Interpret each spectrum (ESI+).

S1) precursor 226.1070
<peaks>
226.107 (100) = C11H16NO4+ (precursor)
212.092 (6) = C10H14NO4+ loss of CH2
209.054 (6)
186.002 (5)
184.097 (11) = C9H14NO3+ loss of C2H2O
155.955 (6)
126.054 (7) = C6H8NO2+
112.039 (41) = C5H6NO2+
101.060 (7) = C5H9O2+
73.065 (5) = C4H9O+
69.047 (4)
</peaks>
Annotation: Ion formula probably C11H16NO4+. (p = 0.68). Elutes at 118 s.
Possible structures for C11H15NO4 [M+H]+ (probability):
1-O-tert-butyl 2-O-methyl pyrrole-1,2-dicarboxylate, COC(=O)c1cccn1C(=O)OC(C)(C)C: 10%
other: 90%

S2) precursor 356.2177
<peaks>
356.217 (100) = C17H30N3O5+ (precursor)
310.211 (25) = C16H28N3O3+ loss of CH2O2
156.077 (18) = C6H10N3O2+
118.079 (2)
112.087 (3) = C5H10N3+
110.071 (49) = C5H8N3+
100.948 (2)
51.998 (2)
</peaks>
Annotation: C17H30N3O5+; most likely C17H29N3O5 as [M+H]+. No structure assigned. This scan alone may not settle the call. (p = 0.82). Elutes at 119 s.

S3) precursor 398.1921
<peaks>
398.191 (100) = C18H28N3O7+ (precursor)
380.179 (23)
362.171 (4) = C18H24N3O5+ loss of 2 H2O
354.203 (3) = C17H28N3O5+ loss of CO2
260.878 (3)
156.077 (29) = C6H10N3O2+
153.877 (3)
152.094 (3) = C8H12N2O+•
138.895 (3)
112.087 (5) = C5H10N3+
110.071 (26) = C5H8N3+
95.060 (14) = C5H7N2+
54.995 (2)
</peaks>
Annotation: C18H28N3O7+; most likely C18H27N3O7 as [M+H]+. No structure assigned. This scan alone may not settle the call. (p = 0.87). Elutes at 119 s.

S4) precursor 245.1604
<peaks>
226.155 (6)
186.148 (14)
86.097 (34) = C5H12N+
85.040 (100) = C3H5N2O+
</peaks>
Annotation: Ion formula probably C10H21N4O3+. (p = 0.62). Elutes at 120 s.

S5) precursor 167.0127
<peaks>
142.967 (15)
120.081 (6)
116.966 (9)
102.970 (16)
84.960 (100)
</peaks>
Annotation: Reads as calcium adduct ion (CaC5H7N2O2+). (p = 0.86). Elutes at 120 s.

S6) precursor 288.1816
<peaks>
288.180 (100) = C14H26NO5+ (precursor)
252.158 (15)
234.149 (21) = C14H20NO2+ loss of 3 H2O
229.097 (40)
206.154 (20) = C13H20NO+ loss of CH6O4
183.092 (19)
170.117 (7) = C9H16NO2+
156.080 (8) = C11H10N+
140.071 (27) = C7H10NO2+
112.076 (47) = C6H10NO+
101.059 (7) = C5H9O2+
84.081 (7) = C5H10N+
83.049 (6) = C5H7O+
60.081 (22) = C3H10N+
</peaks>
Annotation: Ion formula probably C14H26NO5+. This scan alone may not settle the call. (p = 0.80). Elutes at 123 s.

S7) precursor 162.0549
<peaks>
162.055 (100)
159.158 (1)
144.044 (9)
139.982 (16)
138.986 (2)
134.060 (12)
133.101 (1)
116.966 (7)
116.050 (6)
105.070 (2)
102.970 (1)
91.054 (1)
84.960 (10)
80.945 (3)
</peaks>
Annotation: C9H8NO2+; most likely C9H7NO2 as [M+H]+. No structure assigned. Elutes at 123 s.

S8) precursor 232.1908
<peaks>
232.190 (100) = C12H26NO3+ (precursor)
204.934 (9)
174.052 (6)
158.927 (6)
158.096 (7)
118.086 (22) = C5H12NO2+
118.050 (8) = C4H8NO3+
101.060 (44) = C5H9O2+
100.076 (12) = C5H10NO+
84.960 (11)
72.045 (6)
69.070 (7) = C5H9+
55.055 (7) = C4H7+
</peaks>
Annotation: Ion formula probably C12H26NO3+. (p = 0.58). Elutes at 124 s.

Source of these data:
Organism or sample type: Mus musculus
Instrument: Q Exactive
Sample metadata: material: stool; latitude and longitude as deposited: 42.06 N, 87.67 W; time: surgery; strain: C57BL/6N; method: C18 reverse phase, positive mode, Q Exactive; sleep: ad libitum; extract: methanol-water (1:1); treatment: MV
Title: ONR Primary - Stool
